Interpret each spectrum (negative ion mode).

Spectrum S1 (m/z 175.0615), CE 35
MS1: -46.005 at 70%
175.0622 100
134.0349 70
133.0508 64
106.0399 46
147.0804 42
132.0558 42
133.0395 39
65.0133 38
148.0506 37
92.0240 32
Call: Losses from the precursor: HCN to 148.0506, C2H2O to 133.0508, HNCO to 132.0558. By mass alone: 133.0508 C5H9O4-. No confident formula. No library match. Retention 1.8 min.

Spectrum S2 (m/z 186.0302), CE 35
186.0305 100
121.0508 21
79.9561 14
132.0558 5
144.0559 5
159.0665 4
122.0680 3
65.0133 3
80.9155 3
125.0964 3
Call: By mass alone: 121.0508 C4H9O4-. No confident formula. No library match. Retention 2.1 min.

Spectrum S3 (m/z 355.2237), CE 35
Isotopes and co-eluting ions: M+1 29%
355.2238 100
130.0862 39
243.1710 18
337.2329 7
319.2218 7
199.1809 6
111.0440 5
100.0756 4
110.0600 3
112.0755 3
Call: Best ion formula, uncertain: C18H31N2O5-. Retention 2.3 min.

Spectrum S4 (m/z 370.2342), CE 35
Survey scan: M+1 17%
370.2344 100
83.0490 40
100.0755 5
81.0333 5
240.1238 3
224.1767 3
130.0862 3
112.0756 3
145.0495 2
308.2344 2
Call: Formula candidates: C18H32N3O5- (score 0.94, explains 46%). Top candidate: [M-H]- of C18H33N3O5. Under C18H32N3O5-: main product ions: 308.2344 C17H30N3O2-, 240.1238 C12H18NO4-, 224.1767 C12H22N3O-. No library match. Retention 2.4 min.

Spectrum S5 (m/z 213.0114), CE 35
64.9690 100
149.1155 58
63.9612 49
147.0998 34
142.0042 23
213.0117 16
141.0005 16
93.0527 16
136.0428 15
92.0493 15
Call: Likely multiply charged ion. Another ion of the same compound would help confirm this. (p = 0.90) The spectrum may be mixed. Retention 4.2 min.

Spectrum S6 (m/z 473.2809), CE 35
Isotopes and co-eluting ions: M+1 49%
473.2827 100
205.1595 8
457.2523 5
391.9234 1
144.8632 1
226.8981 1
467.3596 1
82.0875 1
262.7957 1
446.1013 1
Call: Best ion formula, uncertain: C28H42O4P-. This scan alone may not settle the call. (p = 0.72). Retention 7.0 min.
Ranked candidates for C28H43O4P [M-H]-: CC(C)(C)CC(C)(C)c1ccc(OP(=O)(O)Oc2ccc(C(C)(C)CC(C)(C)C)cc2)cc1: 26% | bis(4-octylphenyl) hydrogen phosphate, CCCCCCCCc1ccc(OP(=O)(O)Oc2ccc(CCCCCCCC)cc2)cc1: 3% | bis(3,5-ditert-butyl-4-hydroxyphenyl)phosphinic acid, CC(C)(C)c1cc(P(=O)(O)c2cc(C(C)(C)C)c(O)c(C(C)(C)C)c2)cc(C(C)(C)C)c1O: 3% | not listed: 68%
Peaks: 205.1595 C14H21O- | 457.2523 C27H38O4P- loss of CH4 | 473.2827 C28H42O4P- (precursor)

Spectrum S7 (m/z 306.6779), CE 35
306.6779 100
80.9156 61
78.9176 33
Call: Likely inorganic or metal-containing ion. (p = 0.65). Retention 8.7 min.

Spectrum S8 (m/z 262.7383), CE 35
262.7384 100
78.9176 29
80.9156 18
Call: Likely inorganic or metal-containing ion. (p = 0.65). Retention 8.9 min.

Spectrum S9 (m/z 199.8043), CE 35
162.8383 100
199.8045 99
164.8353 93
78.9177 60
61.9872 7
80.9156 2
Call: Likely inorganic or metal-containing ion. (p = 0.65). Retention 9.7 min.

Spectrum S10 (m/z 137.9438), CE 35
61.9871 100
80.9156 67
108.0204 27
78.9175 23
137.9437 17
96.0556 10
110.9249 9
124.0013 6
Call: Likely inorganic or metal-containing ion. (p = 0.80) The spectrum may be mixed. Retention 10.3 min.

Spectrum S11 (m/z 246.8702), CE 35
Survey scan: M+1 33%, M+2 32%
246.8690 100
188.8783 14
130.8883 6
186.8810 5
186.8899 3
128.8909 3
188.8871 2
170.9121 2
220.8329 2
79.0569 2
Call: Likely inorganic or metal-containing ion. (p = 0.80). Retention 11.4 min.

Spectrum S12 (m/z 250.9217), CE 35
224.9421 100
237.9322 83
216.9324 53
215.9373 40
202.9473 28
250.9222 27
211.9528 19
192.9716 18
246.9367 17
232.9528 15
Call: Likely inorganic or metal-containing ion. (p = 0.80). Retention 11.7 min.

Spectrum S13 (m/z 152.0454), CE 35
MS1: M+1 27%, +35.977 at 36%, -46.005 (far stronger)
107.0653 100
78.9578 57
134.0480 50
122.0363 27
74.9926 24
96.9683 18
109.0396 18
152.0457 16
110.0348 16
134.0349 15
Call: Losses from the precursor: H2O to 134.0349, CH2O to 122.0363, C2H2O to 110.0348, HNCO to 109.0396. By mass alone: 122.0363 C5H4N3O-. No confident formula. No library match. Retention 12.5 min.

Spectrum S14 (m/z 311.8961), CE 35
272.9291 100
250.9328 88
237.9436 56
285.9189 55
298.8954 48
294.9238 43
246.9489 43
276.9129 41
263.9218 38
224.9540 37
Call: Likely inorganic or metal-containing ion. (p = 0.65). Retention 12.6 min.

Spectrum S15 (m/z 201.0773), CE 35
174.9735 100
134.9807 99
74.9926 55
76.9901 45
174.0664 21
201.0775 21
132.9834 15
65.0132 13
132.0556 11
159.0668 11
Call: Losses from the precursor: HCN to 174.0664, C2H2O to 159.0668. By mass alone: 159.0668 C7H11O4-. No confident formula. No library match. Retention 12.7 min.

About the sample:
Acquired on: Q Exactive
Sample: treatment: 13C7,15N-labelled homarine; material: marine particulate matter on filter; method: HILIC negative mode DDA; setting: Puget Sound seawater, 8 m depth, summer; latitude and longitude as deposited: 48.15 N, 123.01 W; time: 0 hours; dose: 90 nM
Data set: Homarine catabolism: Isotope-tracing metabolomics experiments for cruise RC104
